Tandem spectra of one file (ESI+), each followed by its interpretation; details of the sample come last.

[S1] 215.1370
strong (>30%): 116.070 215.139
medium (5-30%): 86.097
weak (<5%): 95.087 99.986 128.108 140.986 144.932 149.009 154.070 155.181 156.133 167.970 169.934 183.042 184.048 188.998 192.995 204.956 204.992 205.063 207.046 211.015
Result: Low-mass fragments fit 116.070 C5H10NO2+, 86.097 C5H12N+. RT 0.5 min.

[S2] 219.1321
strong (>30%): 132.101 173.128 219.131
medium (5-30%): 86.097 133.106 174.129 175.085 201.124
weak (<5%): 105.034 127.018 132.074 147.114 152.950 159.988 165.004 173.010 174.988 176.073 176.105 187.112 197.020 205.143 212.111 215.007
Result: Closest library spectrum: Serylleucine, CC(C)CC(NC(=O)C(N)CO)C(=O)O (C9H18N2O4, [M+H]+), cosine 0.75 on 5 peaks; too weak to name it. RT 0.6 min.

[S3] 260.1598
strong (>30%): 86.098 [C5H12N+] 197.126 242.149 [C11H20N3O3+] 243.133 [C11H19N2O4+]
medium (5-30%): 83.063 84.047 84.069 84.083 96.044 [C5H6NO+] 113.064 129.100 130.083 132.052 132.100 149.014 181.027 198.002 198.092 216.090 225.119 229.954 235.083
weak (<5%): 101.073 143.112 172.023 213.123 [C10H17N2O3+] 215.130 248.934
Result: Likely formula C11H21N3O4 ([M+H]+, ion C11H22N3O4+). Likely class: Carboxylic acids and derivatives. This scan alone may not settle the call. RT 0.6 min.

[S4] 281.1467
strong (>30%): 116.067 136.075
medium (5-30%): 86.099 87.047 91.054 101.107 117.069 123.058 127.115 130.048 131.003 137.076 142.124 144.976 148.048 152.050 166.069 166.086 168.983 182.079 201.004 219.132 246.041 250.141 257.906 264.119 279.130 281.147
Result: Low-mass fragments fit 101.107 C5H13N2+. RT 0.6 min.

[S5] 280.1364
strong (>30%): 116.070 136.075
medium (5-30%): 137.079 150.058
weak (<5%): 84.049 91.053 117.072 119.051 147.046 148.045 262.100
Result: Formula candidates: C15H22NO2S+ 0.50. Low-mass fragments fit 116.070 C5H10NO2+. RT 0.7 min.

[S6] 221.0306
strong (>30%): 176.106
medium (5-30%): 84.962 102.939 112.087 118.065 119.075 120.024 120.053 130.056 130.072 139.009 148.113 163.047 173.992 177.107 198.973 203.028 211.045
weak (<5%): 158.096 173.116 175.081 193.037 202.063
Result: Not annotated. RT 0.7 min.

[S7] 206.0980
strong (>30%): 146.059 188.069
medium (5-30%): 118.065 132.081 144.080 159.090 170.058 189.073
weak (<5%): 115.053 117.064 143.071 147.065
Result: Best ion formula, uncertain: C15H12N+. May be an in-source fragment. Some main peaks are unassigned, so the spectrum may be mixed. RT 0.9 min.

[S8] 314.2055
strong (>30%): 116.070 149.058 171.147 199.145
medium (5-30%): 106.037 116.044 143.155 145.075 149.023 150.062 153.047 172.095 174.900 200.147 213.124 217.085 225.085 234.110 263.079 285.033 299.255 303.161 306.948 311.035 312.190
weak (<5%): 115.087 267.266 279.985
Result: Low-mass fragments fit 143.155 C8H19N2+, 116.070 C5H10NO2+. RT 1.1 min.

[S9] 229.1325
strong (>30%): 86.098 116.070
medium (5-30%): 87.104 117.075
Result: Best ion formula, uncertain: C12H18N2NaO+. Another ion of the same compound would help confirm this. RT 1.1 min.

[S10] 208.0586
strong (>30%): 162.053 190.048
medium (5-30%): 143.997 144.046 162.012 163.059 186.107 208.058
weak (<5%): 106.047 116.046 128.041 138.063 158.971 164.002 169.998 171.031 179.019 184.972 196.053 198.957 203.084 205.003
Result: Mass differences fit H2O to 190.048, CH2O2 to 162.053. RT 1.6 min.

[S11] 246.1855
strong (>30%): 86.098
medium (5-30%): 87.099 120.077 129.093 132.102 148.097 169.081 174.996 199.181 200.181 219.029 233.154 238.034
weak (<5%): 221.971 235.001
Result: Best ion formula, uncertain: C16H24NO+. RT 1.7 min.

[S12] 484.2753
strong (>30%): 213.121 [C5H17N4O5+]
medium (5-30%): 127.079 143.114 144.121 150.024 159.107 171.112 [C8H15N2O2+] 173.118 183.114 [C9H15N2O2+] 199.109 [C9H15N2O3+] 199.138 213.056 [C13H9O3+] 214.128 258.116 272.148 [C13H22NO5+] 281.204 284.877 314.168 [C9H24N5O7+] 357.087 367.146 387.472 389.208 [C21H29N2O5+] 406.709 435.485 440.244 456.486 466.271 484.279 [C22H38N5O7+ (precursor)]
Result: Likely formula C22H37N5O7 ([M+H]+, ion C22H38N5O7+). This scan alone may not settle the call. RT 1.8 min.

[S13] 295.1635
strong (>30%): 136.076 [C8H10NO+] 295.159
medium (5-30%): 75.045 [C3H7O2+] 86.098 [C5H12N+] 91.050 [C2H7N2O2+] 92.061 100.967 118.065 [C8H8N+] 119.013 119.029 120.084 127.001 [C5H3O4+] 130.087 [C6H12NO2+] 132.103 [C6H14NO2+] 136.112 [C9H14N+] 137.084 149.013 150.034 205.062 217.114 227.081 232.099 244.902 248.083 249.144 250.934 272.945 278.150
Result: Tentatively H-Tyr-Leu-OH, CC(C)CC(NC(=O)C(N)Cc1ccc(O)cc1)C(=O)O or a related isomer (C15H22N2O4, [M+H]+). Likely class: Carboxylic acids and derivatives. RT 1.9 min.
Structure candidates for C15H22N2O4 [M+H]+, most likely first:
- H-Tyr-Leu-OH, CC(C)CC(NC(=O)C(N)Cc1ccc(O)cc1)C(=O)O, p=10%
- other, p=90%

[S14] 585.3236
strong (>30%): 314.167 585.321 [C26H45N6O9+ (precursor)]
medium (5-30%): 171.112 [C8H15N2O2+] 186.083 195.112 212.067 [C8H10N3O4+] 217.117 237.123 [C12H17N2O3+] 296.171 315.172 325.175 [C16H25N2O5+] 385.154 385.206 415.212 558.015 567.276
weak (<5%): 83.050 [C5H7O+] 110.072 167.124 191.119 [C11H15N2O+] 192.014 315.132 356.917 395.222 416.222 493.746 496.520 552.597
Result: Likely formula C26H44N6O9 ([M+H]+, ion C26H45N6O9+). Likely class: Polypeptides. This scan alone may not settle the call. RT 1.9 min.
Structure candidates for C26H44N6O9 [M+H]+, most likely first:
- CC(N)C(=O)NC(C(=O)NC(C(=O)N1CCCC1C(=O)N1CCCC1C(=O)NC(C(=O)O)C(C)O)C(C)O)C(C)C (in silico), p=12%
- other, p=88%

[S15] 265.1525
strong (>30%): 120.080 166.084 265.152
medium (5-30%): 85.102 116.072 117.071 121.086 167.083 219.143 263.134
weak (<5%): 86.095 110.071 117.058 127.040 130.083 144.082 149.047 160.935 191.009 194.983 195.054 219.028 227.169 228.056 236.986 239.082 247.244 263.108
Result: Formula candidates: C9H21N4O5+ 0.11. Low-mass fragments fit 116.072 C5H10NO2+, 85.102 C6H13+. RT 1.9 min.

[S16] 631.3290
strong (>30%): 245.112 631.326 [C27H47N6O11+ (precursor)]
medium (5-30%): 138.055 [C7H8NO2+] 159.114 [C7H15N2O2+] 187.104 195.977 228.099 [C9H14N3O4+] 246.115 266.067 286.173 [C8H24N5O6+] 346.141 346.168 347.160 349.027 [C9H9N4O11+] 375.190 387.217 395.658 398.701 427.201 [C15H31N4O10+] 445.220 456.208 [C19H30N5O8+] 499.217 522.813 558.289 584.071 596.322 613.253 629.674
Result: Likely formula C27H46N6O11 ([M+H]+, ion C27H47N6O11+). This scan alone may not settle the call. RT 1.9 min.

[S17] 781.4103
strong (>30%): 187.107 [C8H15N2O3+] 781.410 [C35H57N8O12+ (precursor)]
medium (5-30%): 170.098 188.110 199.105 201.122 229.116 355.196 356.197 367.195 553.296 595.306
weak (<5%): 141.108 169.095 171.111 209.093 [C10H13N2O3+] 258.146 270.151 278.151 [C14H20N3O3+] 296.164 326.168 [C10H24N5O7+] 368.199 409.204 427.211 478.233 554.309 596.315 647.738
Result: Best ion formula, uncertain: C35H57N8O12+. RT 2.0 min.

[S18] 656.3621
strong (>30%): 385.207 656.360 [C29H50N7O10+ (precursor)]
medium (5-30%): 138.049 171.111 191.104 199.108 [C9H15N2O3+] 204.082 [C15H10N+] 227.119 [C14H15N2O+] 288.154 296.156 [C9H22N5O6+] 297.158 308.153 325.189 386.207 387.208 486.252 487.264 [C23H39N2O9+] 519.206 622.026 623.041 654.797
weak (<5%): 228.118 [C6H18N3O6+] 322.095 341.174 464.057 474.764 486.211 638.315
Result: Likely formula C29H49N7O10 ([M+H]+, ion C29H50N7O10+). Likely class: Polypeptides. This scan alone may not settle the call. RT 2.1 min.
Structure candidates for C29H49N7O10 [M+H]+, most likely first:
- CC(N)C(=O)NC(C(=O)NC(C(=O)N1CCCC1C(=O)N1CCCC1C(=O)NC(C(=O)NC(C)C(=O)O)C(C)O)C(C)O)C(C)C (in silico), p=12%
- other, p=88%

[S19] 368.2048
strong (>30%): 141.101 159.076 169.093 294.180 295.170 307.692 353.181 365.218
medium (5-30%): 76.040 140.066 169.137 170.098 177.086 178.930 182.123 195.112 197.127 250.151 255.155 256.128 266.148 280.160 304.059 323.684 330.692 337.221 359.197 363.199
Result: Low-mass fragments fit 76.040 C2H6NO2+. RT 2.1 min.

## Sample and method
Sample origin: Homo sapiens
Instrument: impact
This injection: time: day 2; material: feces; extract: ethanol-water (9:1); method: C18 reverse phase, ESI positive, Maxis Impact HD; clinical group: healthy
Project: Malawi Legume Study
Tags: Stool, metabolomics
MassIVE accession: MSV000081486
